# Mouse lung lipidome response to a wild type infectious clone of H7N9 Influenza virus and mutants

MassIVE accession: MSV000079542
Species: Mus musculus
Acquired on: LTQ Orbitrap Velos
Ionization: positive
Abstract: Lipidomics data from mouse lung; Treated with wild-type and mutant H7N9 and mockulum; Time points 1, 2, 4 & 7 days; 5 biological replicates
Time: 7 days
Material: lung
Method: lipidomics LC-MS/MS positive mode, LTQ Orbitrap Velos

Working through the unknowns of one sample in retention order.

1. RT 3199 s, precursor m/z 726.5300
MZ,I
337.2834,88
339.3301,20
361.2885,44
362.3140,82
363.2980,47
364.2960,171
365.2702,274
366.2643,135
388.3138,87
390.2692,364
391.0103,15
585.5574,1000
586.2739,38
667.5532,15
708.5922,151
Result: Tentatively the lipid PE 36:3 (C41H76NO8P, [M+H-H2O]+). The selected precursor is its M+2 isotope peak.

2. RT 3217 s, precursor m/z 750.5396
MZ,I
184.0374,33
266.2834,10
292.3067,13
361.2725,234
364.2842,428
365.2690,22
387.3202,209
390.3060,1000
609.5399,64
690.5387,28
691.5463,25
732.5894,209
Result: The ion is C43H77NO7P+. This scan alone may not settle the call.

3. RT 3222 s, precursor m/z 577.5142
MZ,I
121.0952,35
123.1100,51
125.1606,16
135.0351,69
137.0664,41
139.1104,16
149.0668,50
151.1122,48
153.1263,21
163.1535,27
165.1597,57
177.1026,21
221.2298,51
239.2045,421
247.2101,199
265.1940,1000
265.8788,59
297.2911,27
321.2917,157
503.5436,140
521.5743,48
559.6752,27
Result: C37H69O4+; most likely C37H70O5 as [M+H-H2O]+. No structure assigned. Likely class: Glycerolipids. This scan alone may not settle the call.
Peak formulas, by exact mass: 265.1940 C20H25+

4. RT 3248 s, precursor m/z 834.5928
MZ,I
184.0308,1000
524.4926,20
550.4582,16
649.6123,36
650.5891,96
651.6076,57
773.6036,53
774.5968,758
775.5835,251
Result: Tentatively the lipid PC 40:6 (C48H84NO8P, [M+H]+). This scan alone may not settle the call.
Peak formulas, by exact mass: 775.5835 C46H82NO6P+•

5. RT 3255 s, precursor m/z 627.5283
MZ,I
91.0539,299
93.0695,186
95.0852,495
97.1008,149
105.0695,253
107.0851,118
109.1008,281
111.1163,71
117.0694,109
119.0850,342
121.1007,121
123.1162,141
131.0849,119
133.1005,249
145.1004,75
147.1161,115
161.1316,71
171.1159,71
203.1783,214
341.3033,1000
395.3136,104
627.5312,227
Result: Ion formula probably C41H71O4+.
Peak formulas, by exact mass: 91.0539 C7H7+ | 93.0695 C7H9+ | 95.0852 C7H11+ | 97.1008 C7H13+ | 105.0695 C8H9+ | 107.0851 C8H11+ | 109.1008 C8H13+ | 111.1163 C8H15+ | 117.0694 C9H9+ | 119.0850 C9H11+ | 121.1007 C9H13+ | 123.1162 C9H15+ | 131.0849 C10H11+ | 133.1005 C10H13+ | 145.1004 C11H13+ | 147.1161 C11H15+ | 161.1316 C12H17+ | 171.1159 C13H15+ | 203.1783 C15H23+ | 341.3033 C21H41O3+ | 395.3136 C24H43O4+ | 627.5312 C41H71O4+ precursor

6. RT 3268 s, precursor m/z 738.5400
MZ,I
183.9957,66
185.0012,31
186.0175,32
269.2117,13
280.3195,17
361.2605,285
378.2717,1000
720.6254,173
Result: Ion formula probably C42H77NO7P+.

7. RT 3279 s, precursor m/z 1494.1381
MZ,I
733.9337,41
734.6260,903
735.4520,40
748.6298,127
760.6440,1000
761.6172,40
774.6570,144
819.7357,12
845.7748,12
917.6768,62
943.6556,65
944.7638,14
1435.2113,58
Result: Ion formula probably C80H164N2NaO16P2+. Another ion of the same compound would help confirm this. Some main peaks are unassigned, so the spectrum may be mixed.

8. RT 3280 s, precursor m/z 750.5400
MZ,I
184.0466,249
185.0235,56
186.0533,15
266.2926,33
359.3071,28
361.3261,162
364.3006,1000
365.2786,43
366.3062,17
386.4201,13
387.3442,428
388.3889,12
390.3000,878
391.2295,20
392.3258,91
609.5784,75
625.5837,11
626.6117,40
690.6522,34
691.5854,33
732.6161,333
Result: The ion is C43H77NO7P+. This scan alone may not settle the call.

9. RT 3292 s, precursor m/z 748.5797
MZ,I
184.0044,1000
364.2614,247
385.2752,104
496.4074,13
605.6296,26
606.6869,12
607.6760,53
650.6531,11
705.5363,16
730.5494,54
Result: Ion formula probably C41H83NO8P+. This scan alone may not settle the call.

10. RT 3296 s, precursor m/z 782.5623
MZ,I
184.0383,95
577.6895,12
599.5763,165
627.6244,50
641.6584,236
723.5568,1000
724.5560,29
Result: Ion formula probably C44H81NO8P+. This scan alone may not settle the call.

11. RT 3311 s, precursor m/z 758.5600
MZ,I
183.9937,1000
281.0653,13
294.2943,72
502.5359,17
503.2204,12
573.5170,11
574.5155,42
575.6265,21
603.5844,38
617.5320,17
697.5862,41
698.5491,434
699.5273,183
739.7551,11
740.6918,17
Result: Ion formula probably C40H82NNaO8P+. Another ion of the same compound would help confirm this.

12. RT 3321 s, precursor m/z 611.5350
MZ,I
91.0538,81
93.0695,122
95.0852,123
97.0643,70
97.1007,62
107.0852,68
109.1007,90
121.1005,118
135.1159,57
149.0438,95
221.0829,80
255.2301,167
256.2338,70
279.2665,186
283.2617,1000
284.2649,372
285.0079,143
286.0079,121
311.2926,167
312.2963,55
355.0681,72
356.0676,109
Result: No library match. No confident formula. By mass alone: 149.0438 C5H9O5+, 135.1159 C10H15+, 121.1005 C9H13+, 109.1007 C8H13+, 107.0852 C8H11+, 97.1007 C7H13+, 97.0643 C6H9O+, 95.0852 C7H11+, 93.0695 C7H9+, 91.0538 C7H7+.

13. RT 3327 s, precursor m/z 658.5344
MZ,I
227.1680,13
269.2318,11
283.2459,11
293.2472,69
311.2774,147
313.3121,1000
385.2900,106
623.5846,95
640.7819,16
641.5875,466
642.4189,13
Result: The ion is C41H72NO5+. This scan alone may not settle the call.

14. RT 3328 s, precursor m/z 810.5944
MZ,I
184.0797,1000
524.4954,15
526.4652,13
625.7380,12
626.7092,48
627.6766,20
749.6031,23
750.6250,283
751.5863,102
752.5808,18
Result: Ion formula probably C46H85NO8P+. This scan alone may not settle the call. Some main peaks are unassigned, so the spectrum may be mixed.

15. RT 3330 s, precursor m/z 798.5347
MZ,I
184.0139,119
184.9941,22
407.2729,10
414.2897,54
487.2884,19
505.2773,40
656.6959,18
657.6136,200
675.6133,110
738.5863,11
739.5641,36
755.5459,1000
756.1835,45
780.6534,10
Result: The ion is C45H78NNaO7P+. This scan alone may not settle the call. Some main peaks are unassigned, so the spectrum may be mixed.
